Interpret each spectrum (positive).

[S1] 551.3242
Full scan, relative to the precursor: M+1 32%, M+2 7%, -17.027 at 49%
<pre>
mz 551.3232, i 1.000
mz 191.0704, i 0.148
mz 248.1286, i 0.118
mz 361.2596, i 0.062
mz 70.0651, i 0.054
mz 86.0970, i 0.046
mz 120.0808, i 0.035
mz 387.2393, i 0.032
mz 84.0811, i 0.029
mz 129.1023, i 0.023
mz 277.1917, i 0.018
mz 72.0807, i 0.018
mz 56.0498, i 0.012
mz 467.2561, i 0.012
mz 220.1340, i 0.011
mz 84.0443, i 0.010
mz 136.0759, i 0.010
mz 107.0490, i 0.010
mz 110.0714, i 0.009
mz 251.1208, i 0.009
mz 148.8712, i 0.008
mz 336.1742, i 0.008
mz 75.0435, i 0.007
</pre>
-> Ion C31H43N4O5+, likely [M+H]+ of C31H42N4O5; structure open. A better scan would help confirm this. Retention 9.3 min. Energy setting: 30.
Peak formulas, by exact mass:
  551.3232 C31H43N4O5+ (precursor)
  467.2561 C27H35N2O5+ loss of C4H8N2
  387.2393 C21H31N4O3+
  361.2596 C20H33N4O2+
  277.1917 C16H25N2O2+
  248.1286 C14H18NO3+
  220.1340 C13H18NO2+
  191.0704 C11H11O3+
  136.0759 C8H10NO+
  129.1023 C6H13N2O+
  120.0808 C8H10N+
  110.0714 C5H8N3+
  107.0490 C7H7O+
  86.0970 C5H12N+
  84.0811 C5H10N+
  84.0443 C4H6NO+
  75.0435 C3H7O2+
  72.0807 C4H10N+
  70.0651 C4H8N+
  56.0498 C3H6N+

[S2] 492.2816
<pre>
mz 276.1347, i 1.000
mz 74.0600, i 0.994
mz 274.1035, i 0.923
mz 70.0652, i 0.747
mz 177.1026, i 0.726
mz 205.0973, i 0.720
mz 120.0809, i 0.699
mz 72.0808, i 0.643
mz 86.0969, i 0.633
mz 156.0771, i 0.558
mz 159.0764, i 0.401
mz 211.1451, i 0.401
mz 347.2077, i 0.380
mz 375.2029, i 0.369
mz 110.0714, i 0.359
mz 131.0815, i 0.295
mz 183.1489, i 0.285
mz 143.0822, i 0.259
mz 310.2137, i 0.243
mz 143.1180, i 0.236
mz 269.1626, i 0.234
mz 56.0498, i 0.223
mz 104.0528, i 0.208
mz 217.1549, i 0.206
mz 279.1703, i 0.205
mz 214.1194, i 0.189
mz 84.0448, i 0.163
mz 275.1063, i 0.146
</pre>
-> Tentative composition C24H38N5O6+. The spectrum may be mixed. Retention 9.3 min. Energy setting: 30.
Peak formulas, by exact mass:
  375.2029 C19H27N4O4+
  347.2077 C18H27N4O3+
  279.1703 C15H23N2O3+
  276.1347 C14H18N3O3+
  274.1035 C10H16N3O6+
  269.1626 C14H23NO4+•
  217.1549 C10H21N2O3+
  214.1194 C9H16N3O3+
  211.1451 C11H19N2O2+
  205.0973 C11H13N2O2+
  183.1489 C10H19N2O+
  177.1026 C10H13N2O+
  159.0764 C6H11N2O3+
  156.0771 C6H10N3O2+
  143.1180 C7H15N2O+
  143.0822 C6H11N2O2+
  131.0815 C5H11N2O2+
  120.0809 C8H10N+
  110.0714 C5H8N3+
  86.0969 C5H12N+
  84.0448 C4H6NO+
  74.0600 C3H8NO+
  72.0808 C4H10N+
  70.0652 C4H8N+
  56.0498 C3H6N+

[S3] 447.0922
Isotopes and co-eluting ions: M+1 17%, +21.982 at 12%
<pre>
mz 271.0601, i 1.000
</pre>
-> Ion C21H19O11+, likely [M+H]+ of C21H18O11; structure open. Retention 9.3 min. Energy setting: 30.
Peak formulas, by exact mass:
  271.0601 C15H11O5+

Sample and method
Acquired on: Thermo Q Exactive Orbitrap
Run type: pooled QC
Sample: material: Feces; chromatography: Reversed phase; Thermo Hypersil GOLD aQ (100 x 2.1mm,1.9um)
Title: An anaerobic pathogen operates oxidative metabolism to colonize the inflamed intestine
